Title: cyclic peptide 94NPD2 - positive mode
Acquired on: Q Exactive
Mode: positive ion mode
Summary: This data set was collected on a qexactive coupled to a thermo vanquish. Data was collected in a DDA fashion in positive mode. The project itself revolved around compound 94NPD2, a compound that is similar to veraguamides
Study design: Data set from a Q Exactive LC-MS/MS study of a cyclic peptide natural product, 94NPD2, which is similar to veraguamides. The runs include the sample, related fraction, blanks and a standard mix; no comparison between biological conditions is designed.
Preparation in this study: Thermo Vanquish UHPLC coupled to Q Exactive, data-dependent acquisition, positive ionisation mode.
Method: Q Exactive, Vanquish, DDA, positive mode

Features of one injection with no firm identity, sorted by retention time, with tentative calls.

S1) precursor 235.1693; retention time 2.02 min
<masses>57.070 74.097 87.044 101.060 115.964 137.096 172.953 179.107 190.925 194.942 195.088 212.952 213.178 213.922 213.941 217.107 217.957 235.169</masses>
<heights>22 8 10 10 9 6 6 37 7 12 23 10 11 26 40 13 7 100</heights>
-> Ion C15H23O2+, likely [M+H]+ of C15H22O2; structure open.

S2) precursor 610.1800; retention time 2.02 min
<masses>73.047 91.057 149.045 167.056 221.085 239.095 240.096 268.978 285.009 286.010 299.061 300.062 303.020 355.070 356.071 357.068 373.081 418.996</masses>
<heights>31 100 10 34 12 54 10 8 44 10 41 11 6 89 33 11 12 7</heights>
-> Likely siloxane background ion. Confidence 0.95.

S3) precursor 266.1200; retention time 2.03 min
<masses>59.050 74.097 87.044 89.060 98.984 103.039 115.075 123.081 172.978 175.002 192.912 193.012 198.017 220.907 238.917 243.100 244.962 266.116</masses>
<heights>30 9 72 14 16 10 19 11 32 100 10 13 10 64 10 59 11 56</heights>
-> By mass alone: 123.081 C8H11O+, 89.060 C4H9O2+, 87.044 C4H7O2+, 74.097 C4H12N+, 59.050 C3H7O+.

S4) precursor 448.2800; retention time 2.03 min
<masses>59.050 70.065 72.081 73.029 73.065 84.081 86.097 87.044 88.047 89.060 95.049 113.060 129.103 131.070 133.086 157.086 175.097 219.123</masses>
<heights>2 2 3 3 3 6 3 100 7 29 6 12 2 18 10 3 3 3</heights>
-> Formula candidates: C24H38N3O5+ (90% of fragment height). By mass alone: 89.060 C4H9O2+, 87.044 C4H7O2+, 84.081 C5H10N+. Often a marker: 89.060 (polyethylene glycol unit); isomers are possible.

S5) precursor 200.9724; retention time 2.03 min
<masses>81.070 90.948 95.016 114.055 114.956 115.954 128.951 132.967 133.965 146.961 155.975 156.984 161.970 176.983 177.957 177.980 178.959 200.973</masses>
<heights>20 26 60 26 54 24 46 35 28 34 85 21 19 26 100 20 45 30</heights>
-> Likely inorganic or metal-containing ion. Confidence 0.65.

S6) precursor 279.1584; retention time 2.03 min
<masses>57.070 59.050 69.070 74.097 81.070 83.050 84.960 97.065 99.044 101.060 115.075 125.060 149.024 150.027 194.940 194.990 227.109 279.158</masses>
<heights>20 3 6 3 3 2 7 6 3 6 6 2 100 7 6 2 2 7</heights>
<ion>"C4H9+" "" "C5H9+" "" "" "" "" "C6H9O+" "" "C5H9O2+" "C6H11O2+" "" "C8H5O3+" "" "" "" "" "precursor"</ion>
-> Ion C16H23O4+, likely [M+H]+ of C16H22O4; structure open. Class: Benzene and substituted derivatives. Confidence 0.90.
Possible structures for C16H22O4 [M+H]+ (probability): 0.30 Dibutyl phthalate, CCCCOC(=O)c1ccccc1C(=O)OCCCC; 0.10 Diisobutyl phthalate, CC(C)COC(=O)c1ccccc1C(=O)OCC(C)C; 0.04 Di-tert-butyl phthalate, CC(C)(C)OC(=O)c1ccccc1C(=O)OC(C)(C)C; 0.03 bis(2-methylpropyl) benzene-1,4-dicarboxylate, CC(C)COC(=O)c1ccc(C(=O)OCC(C)C)cc1; 0.53 something else

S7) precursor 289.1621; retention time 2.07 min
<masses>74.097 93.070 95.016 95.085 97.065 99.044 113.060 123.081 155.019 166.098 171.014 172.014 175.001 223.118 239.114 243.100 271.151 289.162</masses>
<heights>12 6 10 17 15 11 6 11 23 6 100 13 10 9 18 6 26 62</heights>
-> Tentative composition C12H26NaO6+. Another ion of the same compound would help confirm this. Much of the strong signal is not assigned to this ion.

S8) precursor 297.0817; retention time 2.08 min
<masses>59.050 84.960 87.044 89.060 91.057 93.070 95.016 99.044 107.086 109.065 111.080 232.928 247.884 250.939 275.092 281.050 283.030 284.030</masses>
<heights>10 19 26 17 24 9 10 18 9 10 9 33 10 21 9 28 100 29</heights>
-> By mass alone: 93.070 C7H9+, 89.060 C4H9O2+, 87.044 C4H7O2+, 59.050 C3H7O+. Often a marker: 89.060 (polyethylene glycol unit); isomers are possible.

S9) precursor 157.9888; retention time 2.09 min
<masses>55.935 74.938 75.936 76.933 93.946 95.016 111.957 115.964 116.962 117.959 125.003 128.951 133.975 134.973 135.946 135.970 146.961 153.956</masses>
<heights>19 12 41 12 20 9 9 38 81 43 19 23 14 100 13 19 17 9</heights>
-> Likely inorganic or metal-containing ion. Confidence 0.80.

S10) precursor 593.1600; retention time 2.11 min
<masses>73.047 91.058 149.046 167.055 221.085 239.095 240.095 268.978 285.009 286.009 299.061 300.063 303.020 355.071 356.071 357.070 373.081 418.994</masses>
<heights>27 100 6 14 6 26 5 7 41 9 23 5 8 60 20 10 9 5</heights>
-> Likely siloxane background ion. Confidence 0.95.

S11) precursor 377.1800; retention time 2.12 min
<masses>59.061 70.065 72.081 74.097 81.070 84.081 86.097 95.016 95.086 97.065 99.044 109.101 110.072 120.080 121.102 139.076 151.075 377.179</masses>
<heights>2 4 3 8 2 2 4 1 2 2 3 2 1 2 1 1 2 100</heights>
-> By mass alone: 121.102 C9H13+, 120.080 C8H10N+, 109.101 C8H13+, 95.086 C7H11+, 86.097 C5H12N+, 84.081 C5H10N+, 81.070 C6H9+, 74.097 C4H12N+, 72.081 C4H10N+, 70.065 C4H8N+, 59.061 C2H7N2+. Often a marker: 120.080 (phenylalanine immonium), 86.097 (leucine or isoleucine immonium), 84.081 (lysine or pipecolate immonium); isomers are possible.

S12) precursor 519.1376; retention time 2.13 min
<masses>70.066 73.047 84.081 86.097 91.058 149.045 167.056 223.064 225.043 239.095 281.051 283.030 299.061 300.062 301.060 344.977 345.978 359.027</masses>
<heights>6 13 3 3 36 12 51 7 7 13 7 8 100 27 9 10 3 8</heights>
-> Likely siloxane background ion. Confidence 0.95.

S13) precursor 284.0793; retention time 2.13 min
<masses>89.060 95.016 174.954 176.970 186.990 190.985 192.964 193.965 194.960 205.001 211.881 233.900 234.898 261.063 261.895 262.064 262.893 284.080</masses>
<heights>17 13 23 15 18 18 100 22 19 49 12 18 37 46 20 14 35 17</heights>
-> By mass alone: 89.060 C4H9O2+. Often a marker: 89.060 (polyethylene glycol unit); isomers are possible.

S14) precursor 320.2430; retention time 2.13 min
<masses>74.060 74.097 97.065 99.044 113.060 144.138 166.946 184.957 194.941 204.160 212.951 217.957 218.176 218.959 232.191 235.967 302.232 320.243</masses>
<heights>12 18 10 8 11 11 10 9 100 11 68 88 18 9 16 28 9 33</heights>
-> By mass alone: 113.060 C6H9O2+, 97.065 C6H9O+, 74.097 C4H12N+, 74.060 C3H8NO+.

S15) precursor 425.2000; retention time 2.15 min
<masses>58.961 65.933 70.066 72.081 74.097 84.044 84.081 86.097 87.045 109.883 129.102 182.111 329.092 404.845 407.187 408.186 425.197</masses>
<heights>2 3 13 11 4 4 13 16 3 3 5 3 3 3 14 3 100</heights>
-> Formula candidates: C25H30ClN2O2+ (69% of fragment height). Top candidate: [M+H]+ of C25H29ClN2O2. Under C25H30ClN2O2+: fragment formulas: 407.187 C25H28ClN2O+, 129.102 C6H13N2O+, 87.045 C4H7O2+, 86.097 C5H12N+, 84.081 C5H10N+, 84.044 C4H6NO+, 74.097 C4H12N+, 72.081 C4H10N+, 70.066 C4H8N+.
